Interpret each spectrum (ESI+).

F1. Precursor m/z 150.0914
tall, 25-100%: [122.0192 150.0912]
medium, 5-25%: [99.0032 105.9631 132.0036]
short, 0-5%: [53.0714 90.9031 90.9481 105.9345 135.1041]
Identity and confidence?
Tentative composition C9H12NO+. Retention 0.4 min.

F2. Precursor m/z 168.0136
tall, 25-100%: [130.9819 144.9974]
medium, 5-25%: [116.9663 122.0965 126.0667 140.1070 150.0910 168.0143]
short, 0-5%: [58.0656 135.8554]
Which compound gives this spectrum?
Unassigned. Retention 0.4 min.

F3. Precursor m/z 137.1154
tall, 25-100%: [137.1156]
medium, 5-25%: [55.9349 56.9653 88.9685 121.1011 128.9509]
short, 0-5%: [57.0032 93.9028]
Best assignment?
Tentative composition C9H14N+. The selected precursor is its M+1 isotope peak. Retention 0.4 min.

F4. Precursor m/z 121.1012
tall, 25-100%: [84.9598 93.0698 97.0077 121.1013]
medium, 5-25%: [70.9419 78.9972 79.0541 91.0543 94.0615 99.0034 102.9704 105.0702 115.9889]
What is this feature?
Tentative composition C9H13+. Some main peaks are unassigned, so the spectrum may be mixed. Retention 0.5 min.

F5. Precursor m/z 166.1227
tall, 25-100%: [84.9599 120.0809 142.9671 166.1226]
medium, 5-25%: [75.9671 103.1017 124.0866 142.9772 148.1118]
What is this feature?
Tentative composition C10H16NO+. Retention 0.5 min.

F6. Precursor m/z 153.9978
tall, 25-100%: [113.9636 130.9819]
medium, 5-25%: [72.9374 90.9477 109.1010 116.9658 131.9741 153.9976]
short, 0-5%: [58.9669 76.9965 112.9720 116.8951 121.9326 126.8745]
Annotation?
Reads as inorganic or metal-containing ion. Retention 0.5 min.

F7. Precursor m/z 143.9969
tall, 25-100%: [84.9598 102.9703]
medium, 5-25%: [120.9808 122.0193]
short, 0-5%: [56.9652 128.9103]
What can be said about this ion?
Reads as inorganic or metal-containing ion. Retention 0.5 min.

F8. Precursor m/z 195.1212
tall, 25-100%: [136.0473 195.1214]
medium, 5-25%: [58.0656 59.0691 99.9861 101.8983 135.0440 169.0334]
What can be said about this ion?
Ion formula C11H16NO2+; adduct and structure open. The selected precursor is its M+1 isotope peak. Retention 0.8 min.

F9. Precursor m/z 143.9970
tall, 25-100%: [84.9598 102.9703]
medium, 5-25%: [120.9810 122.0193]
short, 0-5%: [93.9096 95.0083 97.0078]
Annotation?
Reads as inorganic or metal-containing ion. Retention 0.9 min.

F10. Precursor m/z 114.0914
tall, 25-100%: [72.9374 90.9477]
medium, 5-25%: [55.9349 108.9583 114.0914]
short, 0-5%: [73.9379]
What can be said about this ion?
Tentative composition C6H12NO+. Some main peaks are unassigned, so the spectrum may be mixed. Retention 0.9 min.

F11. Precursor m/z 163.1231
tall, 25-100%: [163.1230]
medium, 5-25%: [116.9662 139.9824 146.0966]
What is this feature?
Likely formula C10H14N2 ([M+H]+, ion C10H15N2+). Retention 1.0 min.

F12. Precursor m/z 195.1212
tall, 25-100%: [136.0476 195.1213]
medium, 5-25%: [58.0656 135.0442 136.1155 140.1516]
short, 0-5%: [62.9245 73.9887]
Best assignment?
Tentative composition C11H16NO2+. The selected precursor is its M+1 isotope peak. Retention 1.3 min.

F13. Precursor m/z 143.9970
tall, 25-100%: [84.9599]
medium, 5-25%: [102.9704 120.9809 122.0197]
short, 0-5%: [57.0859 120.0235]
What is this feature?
Reads as inorganic or metal-containing ion. Retention 1.3 min.

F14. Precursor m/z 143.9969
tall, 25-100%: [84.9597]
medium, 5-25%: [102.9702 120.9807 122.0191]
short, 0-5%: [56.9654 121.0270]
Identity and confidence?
Reads as inorganic or metal-containing ion. Retention 1.6 min.

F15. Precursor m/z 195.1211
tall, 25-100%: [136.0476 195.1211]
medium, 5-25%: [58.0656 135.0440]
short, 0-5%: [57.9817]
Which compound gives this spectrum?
Tentative composition C11H16NO2+. The selected precursor is its M+1 isotope peak. Retention 1.8 min.

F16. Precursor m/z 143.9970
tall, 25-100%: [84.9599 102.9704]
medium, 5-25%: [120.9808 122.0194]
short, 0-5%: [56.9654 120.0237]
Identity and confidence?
Reads as inorganic or metal-containing ion. Retention 2.0 min.

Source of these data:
Source given for the study: environmental samples
MS platform: Q Exactive
Study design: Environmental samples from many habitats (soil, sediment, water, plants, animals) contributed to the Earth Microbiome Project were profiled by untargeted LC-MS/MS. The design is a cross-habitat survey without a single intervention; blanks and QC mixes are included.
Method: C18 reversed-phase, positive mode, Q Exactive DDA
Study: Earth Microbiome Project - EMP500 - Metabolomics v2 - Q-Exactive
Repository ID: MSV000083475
